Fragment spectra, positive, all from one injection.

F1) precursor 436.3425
85.1012 / 5% C6H13+ | 93.0699 / 23% C7H9+ | 105.0698 / 4% C8H9+ | 108.0806 / 6% C7H10N+ |
133.1013 / 11% C10H13+ | 149.0233 / 100% C8H5O3+ | 151.1112 / 6% C10H15O+ | 167.0329 / 11% |
348.3628 / 4% C24H46N+ (loss of C2O4) | 360.3629 / 19% | 418.4051 / 15%
Annotation: Tentative composition C26H46NO4+. Retention 543 s.
Possible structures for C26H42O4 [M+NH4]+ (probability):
2-octadecoxycarbonylbenzoic acid, CCCCCCCCCCCCCCCCCCOC(=O)c1ccccc1C(=O)O (0.18)
Dinonyl phthalate, CCCCCCCCCOC(=O)c1ccccc1C(=O)OCCCCCCCCC (0.13)
Octyl decyl phthalate, CCCCCCCCCCOC(=O)c1ccccc1C(=O)OCCCCCCCC (0.04)
4-octadecoxycarbonylbenzoic acid, CCCCCCCCCCCCCCCCCCOC(=O)c1ccc(C(=O)O)cc1 (0.03)
2-octadecan-2-yloxycarbonylbenzoic acid, CCCCCCCCCCCCCCCCC(C)OC(=O)c1ccccc1C(=O)O (0.03)
none of these (0.59)

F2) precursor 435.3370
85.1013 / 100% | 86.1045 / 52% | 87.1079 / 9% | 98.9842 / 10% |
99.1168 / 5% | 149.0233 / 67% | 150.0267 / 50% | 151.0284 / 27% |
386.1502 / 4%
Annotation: By mass alone: 99.1168 C7H15+, 85.1013 C6H13+. No formula scored well. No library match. Retention 596 s.

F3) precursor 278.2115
151.0630 / 22% C8H9NO2+• | 166.0863 / 66% C9H12NO2+ (piece *OC(=O)c1ccc(N(C)C)cc1) | 278.2115 / 100% C17H28NO2+ (precursor)
Annotation: Likely 2-Ethylhexyl 4-(dimethylamino)benzoate, CCCCC(CC)COC(=O)c1ccc(N(C)C)cc1 (C17H27NO2, [M+H]+). Class: Benzene and substituted derivatives. Retention 405 s.
Possible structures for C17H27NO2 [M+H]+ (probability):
2-Ethylhexyl 4-(dimethylamino)benzoate, CCCCC(CC)COC(=O)c1ccc(N(C)C)cc1 (0.71)
Terbucarb, CNC(=O)Oc1c(C(C)(C)C)cc(C)cc1C(C)(C)C (0.19)
octyl 4-(dimethylamino)benzoate, CCCCCCCCOC(=O)c1ccc(N(C)C)cc1 (0.05)
none of these (0.05)

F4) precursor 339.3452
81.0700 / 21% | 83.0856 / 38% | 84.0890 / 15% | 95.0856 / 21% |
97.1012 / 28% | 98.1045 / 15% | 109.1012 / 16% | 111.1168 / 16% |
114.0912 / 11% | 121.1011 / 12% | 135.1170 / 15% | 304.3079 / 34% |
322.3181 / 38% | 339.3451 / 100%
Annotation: The ion is C22H44NO+. Class: Fatty Acyls. The selected precursor is its M+1 isotope peak. Retention 544 s.

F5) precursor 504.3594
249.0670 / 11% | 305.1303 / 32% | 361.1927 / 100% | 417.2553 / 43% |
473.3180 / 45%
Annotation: Precursor loses CH5N to 473.3180. Ranked ion formulas (unconfirmed): C30H51NO3P+ (79% of fragment height). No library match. Retention 543 s.

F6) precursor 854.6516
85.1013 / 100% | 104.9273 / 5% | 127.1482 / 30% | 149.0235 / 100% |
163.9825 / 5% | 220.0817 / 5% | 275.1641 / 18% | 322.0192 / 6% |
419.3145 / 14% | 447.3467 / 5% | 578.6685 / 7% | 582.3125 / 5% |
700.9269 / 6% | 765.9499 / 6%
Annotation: By mass alone: 127.1482 C9H19+, 85.1013 C6H13+. No formula scored well. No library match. Retention 583 s.

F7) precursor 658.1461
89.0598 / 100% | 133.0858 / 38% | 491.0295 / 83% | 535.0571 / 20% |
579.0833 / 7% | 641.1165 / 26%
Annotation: By mass alone: 89.0598 C4H9O2+. Often a marker: 89.0598 (polyethylene glycol unit); isomers are possible. No formula scored well. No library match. Retention 321 s.

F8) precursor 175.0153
77.9635 / 5% | 85.8978 / 4% | 95.0491 / 33% C6H7O+ (loss of HPO3) | 134.0706 / 7% |
175.0153 / 100% C6H8O4P+ (precursor)
Annotation: Tentative composition C6H8O4P+. Retention 579 s.
Possible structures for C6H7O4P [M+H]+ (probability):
Phenylphosphoric acid, O=P(O)(O)Oc1ccccc1 (0.48)
none of these (0.52)

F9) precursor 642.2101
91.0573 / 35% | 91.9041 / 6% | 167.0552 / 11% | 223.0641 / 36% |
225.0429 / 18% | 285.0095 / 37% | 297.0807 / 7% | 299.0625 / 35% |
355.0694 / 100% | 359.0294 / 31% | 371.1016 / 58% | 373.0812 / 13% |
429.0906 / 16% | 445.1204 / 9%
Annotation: Reads as siloxane background ion. Retention 519 s.

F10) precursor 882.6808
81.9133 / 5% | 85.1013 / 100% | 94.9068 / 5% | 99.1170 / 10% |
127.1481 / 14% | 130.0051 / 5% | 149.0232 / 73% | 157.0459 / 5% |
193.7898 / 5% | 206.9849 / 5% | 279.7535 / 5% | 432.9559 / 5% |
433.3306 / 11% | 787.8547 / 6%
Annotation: By mass alone: 127.1481 C9H19+, 99.1170 C7H15+, 85.1013 C6H13+. No formula scored well. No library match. Retention 595 s.

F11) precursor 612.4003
81.0700 / 16% C6H9+ | 83.0856 / 6% C6H11+ | 95.0856 / 15% C7H11+ | 109.1009 / 7% C8H13+ |
120.9660 / 100% | 129.0544 / 22% C6H9O3+ | 164.0083 / 98% C2H8NNaO4P+ | 195.0013 / 6% |
357.3516 / 8% C26H45+ | 449.3962 / 19% C27H54NaO3+ | 471.3840 / 25% | 569.2681 / 5% |
569.3576 / 98% C29H55NaO7P+ (loss of C2H5N) | 612.3986 / 58% C31H60NNaO7P+ (precursor)
Annotation: The ion is C31H60NNaO7P+. Class: Glycerophospholipids. Retention 483 s.

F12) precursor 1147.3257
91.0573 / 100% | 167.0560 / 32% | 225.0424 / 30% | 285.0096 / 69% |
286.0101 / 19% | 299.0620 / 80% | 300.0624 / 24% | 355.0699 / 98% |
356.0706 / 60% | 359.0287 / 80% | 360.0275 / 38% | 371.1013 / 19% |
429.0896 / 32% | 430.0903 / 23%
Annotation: Reads as siloxane background ion. Retention 637 s.

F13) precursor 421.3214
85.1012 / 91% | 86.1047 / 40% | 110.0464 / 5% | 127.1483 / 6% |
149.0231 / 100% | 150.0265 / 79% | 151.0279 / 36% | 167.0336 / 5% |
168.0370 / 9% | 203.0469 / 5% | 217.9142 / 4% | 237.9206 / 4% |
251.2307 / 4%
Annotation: By mass alone: 127.1483 C9H19+, 85.1012 C6H13+. No formula scored well. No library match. Retention 570 s.

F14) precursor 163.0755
105.0336 / 100% C7H5O+ (loss of C3H6O) | 163.0757 / 31% C10H11O2+ (precursor)
Annotation: C10H11O2+; most likely C10H10O2 as [M+H]+. No structure assigned. Retention 312 s.
Possible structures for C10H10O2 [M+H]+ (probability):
Benzoylacetone, CC(=O)CC(=O)c1ccccc1 (0.30)
Allyl benzoate, C=CCOC(=O)c1ccccc1 (0.20)
1-(7-methoxycyclohepta-1,3,4,6-tetraen-1-yl)ethanone, COC1=CC=C=CC=C1C(C)=O (0.09)
none of these (0.41)

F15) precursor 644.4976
87.0442 / 17% C4H7O2+ | 89.0598 / 100% C4H9O2+ | 133.0861 / 68% C6H13O3+ | 177.1121 / 21% C8H17O4+ |
221.1402 / 5% | 459.2808 / 28% C20H43O11+ | 644.4921 / 7% C32H70NO11+ (precursor)
Annotation: C32H70NO11+; most likely C32H66O11 as [M+NH4]+. No structure assigned. Retention 315 s.
Possible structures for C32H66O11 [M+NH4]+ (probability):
CCCCCCCCCCCCOCCOCCOCCOCCOCCOCCOCCOCCOCCOCCO (0.37)
CC(C)CC(C)CC(CC(C)C)OCCOCCOCCOCCOCCOCCOCCOCCOCCOCCO (0.06)
CCCCCCCCCCC(C)OCCOCCOCCOCCOCCOCCOCCOCCOCCOCCO (in silico) (0.04)
none of these (0.53)

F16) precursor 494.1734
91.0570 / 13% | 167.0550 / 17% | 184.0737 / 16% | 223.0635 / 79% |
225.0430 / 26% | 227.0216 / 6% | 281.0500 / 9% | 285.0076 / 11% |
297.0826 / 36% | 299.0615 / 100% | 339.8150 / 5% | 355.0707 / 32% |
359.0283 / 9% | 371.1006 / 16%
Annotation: Reads as siloxane background ion. Retention 385 s.

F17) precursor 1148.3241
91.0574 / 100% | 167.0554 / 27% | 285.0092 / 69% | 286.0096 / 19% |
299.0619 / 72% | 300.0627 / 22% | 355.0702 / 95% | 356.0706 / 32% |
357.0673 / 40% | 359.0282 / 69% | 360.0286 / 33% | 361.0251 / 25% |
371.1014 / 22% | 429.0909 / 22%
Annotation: Reads as siloxane background ion. Retention 642 s.

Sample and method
Organism: Tunicata
Instrument: 6545 Q-TOF LC/MS
Preparation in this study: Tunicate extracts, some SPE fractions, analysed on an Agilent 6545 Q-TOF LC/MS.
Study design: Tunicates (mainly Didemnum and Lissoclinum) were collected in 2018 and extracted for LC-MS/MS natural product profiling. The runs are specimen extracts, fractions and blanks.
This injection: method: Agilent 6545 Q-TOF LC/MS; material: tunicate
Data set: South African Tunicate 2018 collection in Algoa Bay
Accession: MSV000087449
